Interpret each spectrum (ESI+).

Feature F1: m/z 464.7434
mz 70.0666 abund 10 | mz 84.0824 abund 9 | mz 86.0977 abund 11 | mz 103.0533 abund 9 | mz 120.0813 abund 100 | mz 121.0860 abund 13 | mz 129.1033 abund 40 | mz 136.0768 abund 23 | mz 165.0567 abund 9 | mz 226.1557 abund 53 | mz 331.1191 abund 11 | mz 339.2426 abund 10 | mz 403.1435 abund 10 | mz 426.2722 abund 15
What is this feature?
Small ions: 136.0768 C8H10NO+, 129.1033 C6H13N2O+, 120.0813 C8H10N+, 86.0977 C5H12N+. Often a marker: 136.0768 (tyrosine immonium), 120.0813 (phenylalanine immonium); isomers are possible. Eluted at 3.7 min.

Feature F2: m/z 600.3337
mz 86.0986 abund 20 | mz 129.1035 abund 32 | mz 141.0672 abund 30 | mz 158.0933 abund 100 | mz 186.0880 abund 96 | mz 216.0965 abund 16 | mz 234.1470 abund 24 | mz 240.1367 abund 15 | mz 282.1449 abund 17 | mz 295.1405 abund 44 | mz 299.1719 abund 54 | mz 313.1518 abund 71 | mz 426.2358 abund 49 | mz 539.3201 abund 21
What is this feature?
Small ions: 129.1035 C6H13N2O+. Eluted at 3.7 min.

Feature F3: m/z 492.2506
mz 70.0675 abund 17 | mz 84.0831 abund 14 | mz 86.0986 abund 11 | mz 120.0820 abund 45 "C8H10N+" | mz 129.1032 abund 42 "C6H13N2O+" | mz 136.0784 abund 10 | mz 166.0893 abund 15 | mz 167.0840 abund 10 | mz 177.0580 abund 11 "C13H7N+•" | mz 186.1212 abund 12 | mz 213.0874 abund 15 "C9H13N2O4+" | mz 221.0814 abund 100 "C12H13O4+" | mz 222.0865 abund 16 | mz 283.1396 abund 11
Identity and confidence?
Tentative composition C28H34N3O5+. (p = 0.53). Eluted at 3.7 min.

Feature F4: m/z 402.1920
mz 107.0520 abund 15 | mz 120.0814 abund 10 "C8H10N+" | mz 121.0292 abund 14 "C7H5O2+" | mz 129.1026 abund 10 | mz 165.0555 abund 100 "C9H9O3+" | mz 166.0556 abund 8 | mz 193.0497 abund 57 "C10H9O4+" | mz 197.0613 abund 12 "C13H9O2+" | mz 225.0578 abund 13 | mz 237.0770 abund 36 "C12H13O5+ (C10H15NO lost)" | mz 238.0815 abund 6 | mz 257.0794 abund 13 | mz 343.1189 abund 67 "C19H19O6+ (C3H9N lost)" | mz 344.1195 abund 10
Annotation?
Tentative composition C22H28NO6+. (p = 0.82). Eluted at 3.8 min.

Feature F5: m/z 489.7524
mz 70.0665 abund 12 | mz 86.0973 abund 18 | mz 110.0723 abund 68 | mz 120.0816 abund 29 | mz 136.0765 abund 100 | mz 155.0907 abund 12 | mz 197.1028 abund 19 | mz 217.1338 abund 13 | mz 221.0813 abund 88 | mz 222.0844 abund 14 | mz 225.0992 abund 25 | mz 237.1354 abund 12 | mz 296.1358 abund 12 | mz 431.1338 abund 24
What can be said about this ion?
Small ions: 120.0816 C8H10N+, 86.0973 C5H12N+, 70.0665 C4H8N+. Often a marker: 120.0816 (phenylalanine immonium), 86.0973 (leucine or isoleucine immonium); isomers are possible. Eluted at 3.8 min.

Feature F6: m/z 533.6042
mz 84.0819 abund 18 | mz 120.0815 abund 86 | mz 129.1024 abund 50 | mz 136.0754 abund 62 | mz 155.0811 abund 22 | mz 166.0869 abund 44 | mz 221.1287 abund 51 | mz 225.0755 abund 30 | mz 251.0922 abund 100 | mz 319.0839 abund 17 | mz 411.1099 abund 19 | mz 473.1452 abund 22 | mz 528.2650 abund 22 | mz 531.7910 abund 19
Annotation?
Small ions: 120.0815 C8H10N+, 84.0819 C5H10N+. Often a marker: 120.0815 (phenylalanine immonium), 84.0819 (lysine or pipecolate immonium); isomers are possible. Eluted at 3.8 min.

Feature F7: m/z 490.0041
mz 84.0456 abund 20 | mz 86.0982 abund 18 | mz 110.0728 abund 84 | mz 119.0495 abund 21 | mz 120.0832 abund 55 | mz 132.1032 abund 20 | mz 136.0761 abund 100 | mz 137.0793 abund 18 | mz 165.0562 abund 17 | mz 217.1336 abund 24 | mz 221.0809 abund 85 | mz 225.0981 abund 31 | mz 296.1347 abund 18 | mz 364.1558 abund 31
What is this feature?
Small ions: 132.1032 C6H14NO2+, 84.0456 C4H6NO+. Often a marker: 84.0456 (glutamate or glutamine fragment); isomers are possible. Eluted at 3.8 min.

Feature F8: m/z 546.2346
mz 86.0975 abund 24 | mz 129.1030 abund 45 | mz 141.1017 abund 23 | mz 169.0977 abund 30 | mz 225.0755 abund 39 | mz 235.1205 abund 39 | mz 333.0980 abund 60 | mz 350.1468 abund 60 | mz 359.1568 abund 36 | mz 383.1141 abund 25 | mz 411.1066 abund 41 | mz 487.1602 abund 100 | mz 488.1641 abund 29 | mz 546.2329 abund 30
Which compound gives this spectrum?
Small ions: 86.0975 C5H12N+. Often a marker: 86.0975 (leucine or isoleucine immonium); isomers are possible. Eluted at 3.9 min.

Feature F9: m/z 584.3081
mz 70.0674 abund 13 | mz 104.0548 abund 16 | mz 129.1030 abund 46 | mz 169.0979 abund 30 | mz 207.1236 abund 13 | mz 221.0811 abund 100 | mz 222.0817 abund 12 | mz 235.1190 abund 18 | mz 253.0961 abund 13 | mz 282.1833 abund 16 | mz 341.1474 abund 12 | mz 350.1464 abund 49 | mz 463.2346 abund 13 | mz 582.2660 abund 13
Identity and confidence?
No confident match or formula. Eluted at 4.1 min.

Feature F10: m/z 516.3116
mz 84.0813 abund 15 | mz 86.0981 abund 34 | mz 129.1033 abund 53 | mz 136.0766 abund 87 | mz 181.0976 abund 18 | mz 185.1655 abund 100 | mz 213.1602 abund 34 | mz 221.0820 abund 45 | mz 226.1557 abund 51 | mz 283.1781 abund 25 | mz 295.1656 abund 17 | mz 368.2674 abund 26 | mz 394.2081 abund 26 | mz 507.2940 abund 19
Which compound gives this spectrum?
Small ions: 129.1033 C6H13N2O+, 84.0813 C5H10N+. Eluted at 4.1 min.

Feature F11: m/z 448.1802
mz 107.0506 abund 15 "C7H7O+" | mz 210.0352 abund 11 | mz 223.0440 abund 5 "C11H11O3S+" | mz 239.0383 abund 9 "C11H11O4S+" | mz 251.0378 abund 51 "C12H11O4S+ (C11H19NO2 lost)" | mz 252.0422 abund 7 | mz 281.0486 abund 18 "C13H13O5S+ (C10H17NO lost)" | mz 282.0550 abund 12 | mz 283.0645 abund 93 "C13H15O5S+ (C10H15NO lost)" | mz 284.0685 abund 13 | mz 389.1063 abund 100 "C20H21O6S+ (C3H9N lost)" | mz 390.1097 abund 20 | mz 391.1059 abund 6 | mz 448.1777 abund 7 "C23H30NO6S+ (precursor)"
Identity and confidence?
Tentative composition C23H30NO6S+. (p = 0.66). Eluted at 4.1 min.
Structure candidates for C23H30NO6S [M]+, most likely first: COc1cc(C=C(SCc2ccc(O)cc2)C(=O)OCC[N+](C)(C)C)cc(OC)c1O (in silico): 15%; not listed: 85%

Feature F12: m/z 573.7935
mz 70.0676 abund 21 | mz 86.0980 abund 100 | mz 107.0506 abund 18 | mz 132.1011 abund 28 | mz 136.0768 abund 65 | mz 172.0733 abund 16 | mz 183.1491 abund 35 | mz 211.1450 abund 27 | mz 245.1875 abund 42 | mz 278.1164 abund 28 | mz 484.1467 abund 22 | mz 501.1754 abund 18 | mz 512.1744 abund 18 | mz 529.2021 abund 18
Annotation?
Small ions: 136.0768 C8H10NO+, 107.0506 C7H7O+. Often a marker: 136.0768 (tyrosine immonium); isomers are possible. Eluted at 4.2 min.

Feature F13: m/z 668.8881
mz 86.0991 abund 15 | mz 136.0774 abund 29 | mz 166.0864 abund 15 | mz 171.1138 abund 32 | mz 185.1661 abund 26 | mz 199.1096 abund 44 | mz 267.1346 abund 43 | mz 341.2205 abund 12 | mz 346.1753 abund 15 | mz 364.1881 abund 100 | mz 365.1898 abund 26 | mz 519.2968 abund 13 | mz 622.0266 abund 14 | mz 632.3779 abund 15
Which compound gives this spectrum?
Small ions: 136.0774 C8H10NO+. Often a marker: 136.0774 (tyrosine immonium); isomers are possible. Eluted at 4.4 min.

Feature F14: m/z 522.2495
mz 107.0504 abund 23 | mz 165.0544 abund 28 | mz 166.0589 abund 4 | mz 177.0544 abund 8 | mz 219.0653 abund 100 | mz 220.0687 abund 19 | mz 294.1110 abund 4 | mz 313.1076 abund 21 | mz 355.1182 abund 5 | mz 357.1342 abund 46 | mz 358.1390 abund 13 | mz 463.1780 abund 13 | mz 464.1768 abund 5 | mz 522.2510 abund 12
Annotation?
Losses from the precursor: C3H9N to 463.1780. Small ions: 107.0504 C7H7O+. Eluted at 4.5 min.

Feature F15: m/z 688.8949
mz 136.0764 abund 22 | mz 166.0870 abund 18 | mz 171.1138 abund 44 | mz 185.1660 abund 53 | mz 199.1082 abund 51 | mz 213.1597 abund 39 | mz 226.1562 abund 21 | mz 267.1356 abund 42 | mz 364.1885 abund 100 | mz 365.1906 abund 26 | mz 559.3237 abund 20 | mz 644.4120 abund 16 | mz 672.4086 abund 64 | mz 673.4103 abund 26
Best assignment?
Unknown. Eluted at 4.6 min.

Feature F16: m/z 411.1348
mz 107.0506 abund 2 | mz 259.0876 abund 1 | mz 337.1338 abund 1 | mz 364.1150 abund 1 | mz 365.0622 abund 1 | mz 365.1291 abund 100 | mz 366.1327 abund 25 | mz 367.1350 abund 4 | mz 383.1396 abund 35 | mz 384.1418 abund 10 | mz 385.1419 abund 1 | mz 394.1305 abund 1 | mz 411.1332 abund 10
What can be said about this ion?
Losses from the precursor: CO to 383.1396, CH2O2 to 365.1291. Eluted at 4.7 min.

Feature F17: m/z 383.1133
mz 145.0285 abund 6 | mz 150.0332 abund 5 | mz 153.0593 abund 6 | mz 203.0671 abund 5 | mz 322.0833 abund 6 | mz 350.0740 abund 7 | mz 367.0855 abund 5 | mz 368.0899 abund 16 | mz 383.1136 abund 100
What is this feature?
Tentative composition C21H19O7+. Eluted at 5.0 min.

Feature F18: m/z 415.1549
mz 107.0497 abund 9 "C7H7O+" | mz 119.0500 abund 7 "C8H7O+" | mz 121.0284 abund 1 | mz 121.0655 abund 4 "C8H9O+" | mz 131.0502 abund 7 "C9H7O+" | mz 145.0607 abund 1 | mz 147.0450 abund 100 "C9H7O2+" | mz 148.0479 abund 10 | mz 189.0556 abund 8 "C11H9O3+" | mz 225.0908 abund 43 | mz 226.0947 abund 8 | mz 267.0946 abund 2 | mz 309.1139 abund 20 "C19H17O4+ (C7H6O lost)" | mz 310.1176 abund 7
What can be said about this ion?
Tentative composition C26H23O5+. (p = 0.56). Eluted at 5.4 min.
Structure candidates for C26H22O5 [M+H]+, most likely first: O=C(C=Cc1ccc(O)cc1)C(Cc1ccc(O)cc1)C(=O)C=Cc1ccc(O)cc1 (in silico): 15%; not listed: 85%

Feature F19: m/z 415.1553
mz 91.0566 abund 6 | mz 107.0509 abund 21 | mz 119.0473 abund 5 | mz 131.0488 abund 11 | mz 133.0655 abund 10 "C9H9O+" | mz 147.0444 abund 100 "C9H7O2+" | mz 148.0477 abund 15 | mz 201.0553 abund 18 "C12H9O3+" | mz 210.0719 abund 6 | mz 225.0926 abund 57 "C15H13O2+ (C11H10O3 lost)"
Identity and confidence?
Tentative composition C26H23O5+. (p = 0.56). Eluted at 6.1 min.
Structure candidates for C26H22O5 [M+H]+, most likely first: O=C(C=Cc1ccc(O)cc1)C(Cc1ccc(O)cc1)C(=O)C=Cc1ccc(O)cc1 (in silico): 15%; not listed: 85%

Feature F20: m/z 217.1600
mz 91.0563 abund 12 | mz 103.0554 abund 4 "C8H7+ (C7H14O lost)" | mz 104.0626 abund 5 | mz 115.0557 abund 3 | mz 117.0702 abund 14 "C9H9+ (C6H12O lost)" | mz 119.0863 abund 100 "C9H11+ (C6H10O lost)" | mz 120.0890 abund 7
Which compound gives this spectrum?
[M+H]+ of C15H20O; a weak lead is ar-Turmerone, CC(C)=CC(=O)CC(C)c1ccc(C)cc1 or something close to it. Class: Prenol lipids. (p = 0.50). Eluted at 7.2 min.
Structure candidates for C15H20O [M+H]+, most likely first: ar-Turmerone, CC(C)=CC(=O)CC(C)c1ccc(C)cc1: 47%; not listed: 53%

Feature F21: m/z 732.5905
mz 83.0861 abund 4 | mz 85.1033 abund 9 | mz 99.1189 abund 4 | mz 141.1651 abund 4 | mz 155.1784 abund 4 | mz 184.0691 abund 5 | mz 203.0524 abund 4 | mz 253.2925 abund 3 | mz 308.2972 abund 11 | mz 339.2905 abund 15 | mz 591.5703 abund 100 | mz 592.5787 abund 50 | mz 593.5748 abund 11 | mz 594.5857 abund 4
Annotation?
The ion is C41H83NO7P+. A better scan would help confirm this. Eluted at 10.0 min.

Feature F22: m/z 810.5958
mz 86.0980 abund 7 | mz 146.9822 abund 87 "C2H5NaO4P+" | mz 184.0738 abund 100 | mz 185.0801 abund 5 | mz 605.5496 abund 31 "C37H74NaO4+" | mz 606.5546 abund 12 | mz 607.5490 abund 6 | mz 627.5305 abund 42 | mz 628.5345 abund 17 | mz 629.5392 abund 7 | mz 751.5261 abund 61 "C41H77NaO8P+ (C3H9N lost)" | mz 752.5309 abund 27 | mz 753.5284 abund 6 | mz 810.5981 abund 98 "C44H86NNaO8P+ (precursor)"
Best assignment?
The ion is C44H86NNaO8P+. A better scan would help confirm this. (p = 0.92). Eluted at 10.3 min.

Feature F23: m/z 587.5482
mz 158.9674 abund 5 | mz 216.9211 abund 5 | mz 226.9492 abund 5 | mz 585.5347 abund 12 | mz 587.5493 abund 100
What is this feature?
Likely inorganic or metal-containing ion. (p = 0.65). Eluted at 12.7 min.

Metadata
Source given for the study: food metagenome
Acquired on: maXis
Extract: ethanol-water
Material: food
Method: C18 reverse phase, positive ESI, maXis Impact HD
Project: GFOP - Food - Plate1-26;28
Tags: Food, Global FoodOmics, GFOP, Beverage
